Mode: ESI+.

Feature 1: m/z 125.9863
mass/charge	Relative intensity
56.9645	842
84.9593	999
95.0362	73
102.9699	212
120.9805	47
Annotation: Probably not a sample metabolite as such: calcium adduct ion, CaC3H4NO2+. Elutes at 1.1 min.

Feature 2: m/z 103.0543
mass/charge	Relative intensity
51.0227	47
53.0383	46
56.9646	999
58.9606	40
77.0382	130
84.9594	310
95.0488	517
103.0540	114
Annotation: The ion is C8H7+. A better scan would help confirm this. Some main peaks are unassigned, so the spectrum may be mixed. Elutes at 1.1 min.

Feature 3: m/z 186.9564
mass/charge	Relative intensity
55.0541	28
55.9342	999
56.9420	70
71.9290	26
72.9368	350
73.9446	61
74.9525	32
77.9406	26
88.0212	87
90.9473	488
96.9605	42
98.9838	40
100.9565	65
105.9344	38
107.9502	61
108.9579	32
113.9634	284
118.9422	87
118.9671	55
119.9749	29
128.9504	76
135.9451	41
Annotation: Likely inorganic or metal-containing ion. Elutes at 1.1 min.

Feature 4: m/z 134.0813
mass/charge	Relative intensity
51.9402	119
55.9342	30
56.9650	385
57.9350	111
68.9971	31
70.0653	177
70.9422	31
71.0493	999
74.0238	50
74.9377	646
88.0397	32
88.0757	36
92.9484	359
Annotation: Likely formula C5H11NO3 ([M+H]+, ion C5H12NO3+). Some main peaks are unassigned, so the spectrum may be mixed. Elutes at 1.1 min.

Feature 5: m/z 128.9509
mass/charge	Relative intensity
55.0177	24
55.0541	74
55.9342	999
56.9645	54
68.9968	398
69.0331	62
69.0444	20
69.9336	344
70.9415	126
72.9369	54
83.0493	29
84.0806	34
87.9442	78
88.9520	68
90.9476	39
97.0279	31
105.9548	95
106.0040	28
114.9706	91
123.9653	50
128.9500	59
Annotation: Likely inorganic or metal-containing ion. Elutes at 1.1 min.

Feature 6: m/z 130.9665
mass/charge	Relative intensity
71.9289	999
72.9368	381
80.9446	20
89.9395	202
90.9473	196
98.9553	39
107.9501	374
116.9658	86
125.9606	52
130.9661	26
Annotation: Likely inorganic or metal-containing ion. Elutes at 1.1 min.

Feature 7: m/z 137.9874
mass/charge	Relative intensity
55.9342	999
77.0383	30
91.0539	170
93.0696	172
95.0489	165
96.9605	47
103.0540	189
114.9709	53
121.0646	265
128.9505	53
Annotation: Formula: undetermined. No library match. Elutes at 1.1 min.

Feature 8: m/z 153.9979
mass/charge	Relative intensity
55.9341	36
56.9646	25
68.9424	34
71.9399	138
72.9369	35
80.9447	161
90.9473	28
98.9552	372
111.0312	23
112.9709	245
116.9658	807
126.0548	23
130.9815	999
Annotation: Likely inorganic or metal-containing ion. Elutes at 1.1 min.

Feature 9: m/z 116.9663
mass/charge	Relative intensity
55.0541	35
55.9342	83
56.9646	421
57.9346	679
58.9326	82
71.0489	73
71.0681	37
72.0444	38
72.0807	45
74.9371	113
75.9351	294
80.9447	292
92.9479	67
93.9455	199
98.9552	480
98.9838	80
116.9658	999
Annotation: Likely inorganic or metal-containing ion. Elutes at 1.1 min.

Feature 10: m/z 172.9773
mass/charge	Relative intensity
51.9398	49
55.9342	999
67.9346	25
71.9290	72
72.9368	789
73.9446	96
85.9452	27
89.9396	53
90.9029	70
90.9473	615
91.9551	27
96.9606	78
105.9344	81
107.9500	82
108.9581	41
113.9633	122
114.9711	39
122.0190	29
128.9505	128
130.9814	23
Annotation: Likely inorganic or metal-containing ion. Elutes at 1.1 min.

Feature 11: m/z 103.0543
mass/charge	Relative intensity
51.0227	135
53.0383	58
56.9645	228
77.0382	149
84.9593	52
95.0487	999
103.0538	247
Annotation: The ion is C8H7+. Some main peaks are unassigned, so the spectrum may be mixed. Elutes at 1.1 min.

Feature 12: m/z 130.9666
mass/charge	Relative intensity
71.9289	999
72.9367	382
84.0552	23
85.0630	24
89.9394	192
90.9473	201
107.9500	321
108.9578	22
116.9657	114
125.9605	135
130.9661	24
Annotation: Likely inorganic or metal-containing ion. Elutes at 1.1 min.

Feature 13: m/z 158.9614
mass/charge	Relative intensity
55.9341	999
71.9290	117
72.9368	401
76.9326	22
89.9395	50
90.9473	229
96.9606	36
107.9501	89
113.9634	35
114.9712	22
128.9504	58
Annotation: Likely inorganic or metal-containing ion. Elutes at 1.2 min.

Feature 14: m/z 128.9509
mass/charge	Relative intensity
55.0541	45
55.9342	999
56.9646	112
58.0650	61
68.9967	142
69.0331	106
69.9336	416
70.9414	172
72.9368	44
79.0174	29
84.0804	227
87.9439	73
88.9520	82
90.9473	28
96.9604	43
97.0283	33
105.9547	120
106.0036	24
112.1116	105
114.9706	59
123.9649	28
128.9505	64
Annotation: Likely inorganic or metal-containing ion. Elutes at 1.2 min.

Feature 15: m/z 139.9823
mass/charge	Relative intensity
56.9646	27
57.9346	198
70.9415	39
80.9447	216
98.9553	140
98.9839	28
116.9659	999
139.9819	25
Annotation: Likely inorganic or metal-containing ion. Elutes at 1.2 min.

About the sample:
Source: Piper nigrum
Preparation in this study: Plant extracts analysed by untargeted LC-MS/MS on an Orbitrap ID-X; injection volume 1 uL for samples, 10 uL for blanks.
Method: Orbitrap ID-X, LC-MS/MS
Project: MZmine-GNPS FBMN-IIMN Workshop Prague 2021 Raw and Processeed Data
